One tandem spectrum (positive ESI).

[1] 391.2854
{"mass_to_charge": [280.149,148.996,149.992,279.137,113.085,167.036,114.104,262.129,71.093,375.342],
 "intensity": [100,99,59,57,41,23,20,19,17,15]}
Tentative composition C24H39O4+. Some main peaks are unassigned, so the spectrum may be mixed. Eluted at 9.0 min.

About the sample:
Instrument: LTQ Velos ETD
This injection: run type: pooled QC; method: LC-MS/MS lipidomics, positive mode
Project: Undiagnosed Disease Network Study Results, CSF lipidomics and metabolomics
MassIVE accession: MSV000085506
